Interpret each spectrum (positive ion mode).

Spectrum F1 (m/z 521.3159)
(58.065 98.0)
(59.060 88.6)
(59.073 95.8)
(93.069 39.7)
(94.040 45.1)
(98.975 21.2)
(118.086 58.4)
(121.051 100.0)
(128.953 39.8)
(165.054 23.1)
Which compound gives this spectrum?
Fragments with one fitting formula: 118.086 C5H12NO2+, 59.060 C2H7N2+, 58.065 C3H8N+. Retention 151 s.

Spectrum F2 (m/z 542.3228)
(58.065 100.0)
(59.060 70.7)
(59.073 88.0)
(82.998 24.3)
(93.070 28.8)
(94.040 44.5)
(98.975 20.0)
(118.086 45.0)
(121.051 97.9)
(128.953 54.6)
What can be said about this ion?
Fragments with one fitting formula: 118.086 C5H12NO2+, 94.040 C4H4N3+, 93.070 C7H9+, 59.060 C2H7N2+, 58.065 C3H8N+. Retention 142 s.

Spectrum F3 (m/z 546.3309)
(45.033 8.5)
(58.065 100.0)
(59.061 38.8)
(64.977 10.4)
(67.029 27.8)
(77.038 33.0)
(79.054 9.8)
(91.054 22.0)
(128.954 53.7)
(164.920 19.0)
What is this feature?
Fragments with one fitting formula: 91.054 C7H7+, 79.054 C6H7+, 77.038 C6H5+, 67.029 C3H3N2+, 59.061 C2H7N2+, 58.065 C3H8N+. Commonly read as 91.054 (benzyl or tropylium), though other structures fit. Retention 147 s.

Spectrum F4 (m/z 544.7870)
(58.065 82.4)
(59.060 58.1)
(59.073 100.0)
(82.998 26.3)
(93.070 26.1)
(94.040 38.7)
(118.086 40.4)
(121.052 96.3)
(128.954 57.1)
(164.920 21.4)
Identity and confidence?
Fragments with one fitting formula: 118.086 C5H12NO2+, 94.040 C4H4N3+, 93.070 C7H9+, 59.060 C2H7N2+, 58.065 C3H8N+. Retention 140 s.

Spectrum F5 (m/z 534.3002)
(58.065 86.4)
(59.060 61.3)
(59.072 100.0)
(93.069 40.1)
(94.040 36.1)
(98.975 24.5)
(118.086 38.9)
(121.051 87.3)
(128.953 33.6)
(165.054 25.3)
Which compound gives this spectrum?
Fragments with one fitting formula: 118.086 C5H12NO2+, 94.040 C4H4N3+, 59.060 C2H7N2+, 58.065 C3H8N+. Retention 152 s.

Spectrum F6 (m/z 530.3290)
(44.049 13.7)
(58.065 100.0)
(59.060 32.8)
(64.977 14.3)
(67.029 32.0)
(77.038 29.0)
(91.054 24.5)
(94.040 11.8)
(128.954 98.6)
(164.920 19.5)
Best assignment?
Fragments with one fitting formula: 94.040 C4H4N3+, 91.054 C7H7+, 77.038 C6H5+, 67.029 C3H3N2+, 59.060 C2H7N2+, 58.065 C3H8N+. Commonly read as 91.054 (benzyl or tropylium), though other structures fit. Retention 138 s.

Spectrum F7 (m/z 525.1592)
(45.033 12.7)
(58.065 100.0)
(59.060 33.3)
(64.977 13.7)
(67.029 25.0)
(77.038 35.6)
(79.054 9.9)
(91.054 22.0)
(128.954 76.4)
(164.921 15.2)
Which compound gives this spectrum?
Fragments with one fitting formula: 91.054 C7H7+, 79.054 C6H7+, 77.038 C6H5+, 59.060 C2H7N2+, 58.065 C3H8N+, 45.033 C2H5O+. Commonly read as 91.054 (benzyl or tropylium), though other structures fit. Retention 144 s.

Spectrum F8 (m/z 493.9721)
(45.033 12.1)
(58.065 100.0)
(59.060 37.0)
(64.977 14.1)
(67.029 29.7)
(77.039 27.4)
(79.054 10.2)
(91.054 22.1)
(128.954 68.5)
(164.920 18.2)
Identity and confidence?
Fragments with one fitting formula: 91.054 C7H7+, 79.054 C6H7+, 77.039 C6H5+, 67.029 C3H3N2+, 59.060 C2H7N2+, 58.065 C3H8N+. Commonly read as 91.054 (benzyl or tropylium), though other structures fit. Retention 143 s.

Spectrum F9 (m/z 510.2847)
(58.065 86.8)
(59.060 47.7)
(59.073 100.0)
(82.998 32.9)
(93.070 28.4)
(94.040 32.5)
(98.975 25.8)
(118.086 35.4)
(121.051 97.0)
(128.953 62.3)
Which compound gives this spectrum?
Fragments with one fitting formula: 118.086 C5H12NO2+, 94.040 C4H4N3+, 93.070 C7H9+, 59.060 C2H7N2+, 58.065 C3H8N+. Retention 138 s.

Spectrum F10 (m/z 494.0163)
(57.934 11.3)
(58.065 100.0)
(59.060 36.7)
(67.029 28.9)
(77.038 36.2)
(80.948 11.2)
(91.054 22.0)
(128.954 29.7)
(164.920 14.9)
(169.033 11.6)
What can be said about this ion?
Fragments with one fitting formula: 91.054 C7H7+, 77.038 C6H5+, 67.029 C3H3N2+, 59.060 C2H7N2+, 58.065 C3H8N+. Commonly read as 91.054 (benzyl or tropylium), though other structures fit. Retention 157 s.

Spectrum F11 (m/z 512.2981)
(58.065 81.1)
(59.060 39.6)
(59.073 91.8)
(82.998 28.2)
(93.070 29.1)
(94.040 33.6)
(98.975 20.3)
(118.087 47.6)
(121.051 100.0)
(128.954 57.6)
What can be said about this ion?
Fragments with one fitting formula: 118.087 C5H12NO2+, 94.040 C4H4N3+, 93.070 C7H9+, 59.060 C2H7N2+, 58.065 C3H8N+. Retention 137 s.

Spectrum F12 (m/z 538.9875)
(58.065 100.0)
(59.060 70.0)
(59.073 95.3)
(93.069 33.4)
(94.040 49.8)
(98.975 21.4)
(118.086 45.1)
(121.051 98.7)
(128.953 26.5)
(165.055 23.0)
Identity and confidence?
Fragments with one fitting formula: 118.086 C5H12NO2+, 94.040 C4H4N3+, 93.069 C7H9+, 59.060 C2H7N2+, 58.065 C3H8N+. Retention 153 s.

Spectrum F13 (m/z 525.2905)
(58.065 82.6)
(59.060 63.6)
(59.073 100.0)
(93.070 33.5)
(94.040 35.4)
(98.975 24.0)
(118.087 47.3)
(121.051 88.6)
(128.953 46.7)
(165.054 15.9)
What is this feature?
Fragments with one fitting formula: 118.087 C5H12NO2+, 94.040 C4H4N3+, 93.070 C7H9+, 59.060 C2H7N2+, 58.065 C3H8N+. Retention 144 s.

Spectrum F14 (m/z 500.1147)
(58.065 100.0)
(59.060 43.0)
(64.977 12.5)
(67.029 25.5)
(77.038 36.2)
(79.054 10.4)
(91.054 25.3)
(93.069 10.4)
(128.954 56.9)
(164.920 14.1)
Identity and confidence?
Fragments with one fitting formula: 91.054 C7H7+, 79.054 C6H7+, 77.038 C6H5+, 67.029 C3H3N2+, 59.060 C2H7N2+, 58.065 C3H8N+. Commonly read as 91.054 (benzyl or tropylium), though other structures fit. Retention 147 s.

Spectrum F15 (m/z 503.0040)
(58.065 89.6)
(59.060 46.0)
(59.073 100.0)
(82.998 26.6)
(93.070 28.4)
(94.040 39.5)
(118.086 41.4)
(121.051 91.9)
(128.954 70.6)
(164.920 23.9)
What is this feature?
Fragments with one fitting formula: 118.086 C5H12NO2+, 94.040 C4H4N3+, 93.070 C7H9+, 59.060 C2H7N2+, 58.065 C3H8N+. Retention 136 s.

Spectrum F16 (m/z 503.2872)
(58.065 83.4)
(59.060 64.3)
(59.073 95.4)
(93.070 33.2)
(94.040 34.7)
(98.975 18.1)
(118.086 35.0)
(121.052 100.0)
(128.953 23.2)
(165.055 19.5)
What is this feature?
Fragments with one fitting formula: 118.086 C5H12NO2+, 94.040 C4H4N3+, 93.070 C7H9+, 59.060 C2H7N2+, 58.065 C3H8N+. Retention 152 s.

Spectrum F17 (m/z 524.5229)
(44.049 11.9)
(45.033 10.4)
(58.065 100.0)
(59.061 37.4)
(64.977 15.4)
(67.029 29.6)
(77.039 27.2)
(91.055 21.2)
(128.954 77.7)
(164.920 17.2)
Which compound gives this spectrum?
Fragments with one fitting formula: 91.055 C7H7+, 77.039 C6H5+, 67.029 C3H3N2+, 59.061 C2H7N2+, 58.065 C3H8N+, 45.033 C2H5O+. Commonly read as 91.055 (benzyl or tropylium), though other structures fit. Retention 140 s.

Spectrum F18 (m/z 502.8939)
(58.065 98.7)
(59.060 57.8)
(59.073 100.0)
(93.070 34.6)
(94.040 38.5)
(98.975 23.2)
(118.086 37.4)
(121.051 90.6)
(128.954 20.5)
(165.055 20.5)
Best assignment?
Fragments with one fitting formula: 118.086 C5H12NO2+, 94.040 C4H4N3+, 93.070 C7H9+, 59.060 C2H7N2+, 58.065 C3H8N+. Retention 156 s.

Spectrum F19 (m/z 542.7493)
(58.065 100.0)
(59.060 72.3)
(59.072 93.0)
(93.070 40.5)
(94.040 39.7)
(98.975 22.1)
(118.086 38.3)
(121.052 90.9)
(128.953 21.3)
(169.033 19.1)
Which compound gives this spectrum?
Fragments with one fitting formula: 118.086 C5H12NO2+, 94.040 C4H4N3+, 93.070 C7H9+, 59.060 C2H7N2+, 58.065 C3H8N+. Retention 158 s.

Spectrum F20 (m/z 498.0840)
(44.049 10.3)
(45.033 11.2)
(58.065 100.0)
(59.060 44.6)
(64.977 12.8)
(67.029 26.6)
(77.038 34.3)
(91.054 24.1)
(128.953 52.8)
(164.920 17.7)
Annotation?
Fragments with one fitting formula: 91.054 C7H7+, 77.038 C6H5+, 67.029 C3H3N2+, 59.060 C2H7N2+, 58.065 C3H8N+, 45.033 C2H5O+. Commonly read as 91.054 (benzyl or tropylium), though other structures fit. Retention 150 s.

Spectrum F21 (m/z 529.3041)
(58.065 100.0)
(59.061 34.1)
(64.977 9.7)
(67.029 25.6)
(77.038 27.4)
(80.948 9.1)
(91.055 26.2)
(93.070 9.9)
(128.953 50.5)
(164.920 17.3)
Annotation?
Fragments with one fitting formula: 93.070 C7H9+, 91.055 C7H7+, 77.038 C6H5+, 59.061 C2H7N2+, 58.065 C3H8N+. Commonly read as 91.055 (benzyl or tropylium), though other structures fit. Retention 148 s.

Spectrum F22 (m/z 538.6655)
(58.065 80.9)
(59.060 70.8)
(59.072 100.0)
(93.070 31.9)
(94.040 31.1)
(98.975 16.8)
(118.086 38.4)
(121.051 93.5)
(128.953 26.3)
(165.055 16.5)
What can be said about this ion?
Fragments with one fitting formula: 118.086 C5H12NO2+, 94.040 C4H4N3+, 93.070 C7H9+, 59.060 C2H7N2+, 58.065 C3H8N+. Retention 149 s.

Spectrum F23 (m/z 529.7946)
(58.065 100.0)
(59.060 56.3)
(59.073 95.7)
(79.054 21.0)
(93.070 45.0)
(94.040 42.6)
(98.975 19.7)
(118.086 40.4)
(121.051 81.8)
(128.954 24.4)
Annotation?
Fragments with one fitting formula: 118.086 C5H12NO2+, 94.040 C4H4N3+, 93.070 C7H9+, 79.054 C6H7+, 59.060 C2H7N2+, 58.065 C3H8N+. Retention 159 s.

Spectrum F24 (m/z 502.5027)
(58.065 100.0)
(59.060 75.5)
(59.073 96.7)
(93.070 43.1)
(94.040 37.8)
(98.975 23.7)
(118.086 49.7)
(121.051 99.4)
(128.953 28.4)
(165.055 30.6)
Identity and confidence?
Fragments with one fitting formula: 118.086 C5H12NO2+, 94.040 C4H4N3+, 93.070 C7H9+, 59.060 C2H7N2+, 58.065 C3H8N+. Retention 156 s.

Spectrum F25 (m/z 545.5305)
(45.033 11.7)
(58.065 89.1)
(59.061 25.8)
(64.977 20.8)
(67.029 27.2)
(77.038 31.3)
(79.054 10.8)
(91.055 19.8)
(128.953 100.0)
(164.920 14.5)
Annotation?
Fragments with one fitting formula: 91.055 C7H7+, 79.054 C6H7+, 77.038 C6H5+, 67.029 C3H3N2+, 59.061 C2H7N2+, 58.065 C3H8N+. Commonly read as 91.055 (benzyl or tropylium), though other structures fit. Retention 136 s.

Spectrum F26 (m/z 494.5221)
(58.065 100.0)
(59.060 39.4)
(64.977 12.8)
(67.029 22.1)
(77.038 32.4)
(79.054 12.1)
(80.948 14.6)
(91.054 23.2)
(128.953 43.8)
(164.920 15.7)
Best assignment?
Fragments with one fitting formula: 91.054 C7H7+, 79.054 C6H7+, 77.038 C6H5+, 67.029 C3H3N2+, 59.060 C2H7N2+, 58.065 C3H8N+. Commonly read as 91.054 (benzyl or tropylium), though other structures fit. Retention 152 s.

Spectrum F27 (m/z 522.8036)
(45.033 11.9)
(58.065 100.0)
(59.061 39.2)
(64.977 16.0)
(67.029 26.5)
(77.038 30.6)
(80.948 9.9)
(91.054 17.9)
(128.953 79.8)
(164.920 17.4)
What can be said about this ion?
Fragments with one fitting formula: 91.054 C7H7+, 77.038 C6H5+, 67.029 C3H3N2+, 59.061 C2H7N2+, 58.065 C3H8N+, 45.033 C2H5O+. Commonly read as 91.054 (benzyl or tropylium), though other structures fit. Retention 143 s.

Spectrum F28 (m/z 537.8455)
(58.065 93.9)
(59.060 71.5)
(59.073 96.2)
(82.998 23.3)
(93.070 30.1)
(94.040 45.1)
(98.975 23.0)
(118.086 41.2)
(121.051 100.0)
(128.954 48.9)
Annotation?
Fragments with one fitting formula: 118.086 C5H12NO2+, 94.040 C4H4N3+, 93.070 C7H9+, 59.060 C2H7N2+, 58.065 C3H8N+. Retention 142 s.

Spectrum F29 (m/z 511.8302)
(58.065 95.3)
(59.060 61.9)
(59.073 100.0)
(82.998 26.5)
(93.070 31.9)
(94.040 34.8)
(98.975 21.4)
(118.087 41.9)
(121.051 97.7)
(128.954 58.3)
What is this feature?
Fragments with one fitting formula: 118.087 C5H12NO2+, 94.040 C4H4N3+, 93.070 C7H9+, 59.060 C2H7N2+, 58.065 C3H8N+. Retention 141 s.

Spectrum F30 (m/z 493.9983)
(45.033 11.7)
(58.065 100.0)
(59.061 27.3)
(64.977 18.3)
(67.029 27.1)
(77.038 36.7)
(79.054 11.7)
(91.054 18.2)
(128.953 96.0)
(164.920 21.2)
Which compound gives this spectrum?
Fragments with one fitting formula: 91.054 C7H7+, 77.038 C6H5+, 67.029 C3H3N2+, 59.061 C2H7N2+, 58.065 C3H8N+, 45.033 C2H5O+. Commonly read as 91.054 (benzyl or tropylium), though other structures fit. Retention 137 s.

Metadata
Study organism: Water
Material: river water passive sampler extract
Method: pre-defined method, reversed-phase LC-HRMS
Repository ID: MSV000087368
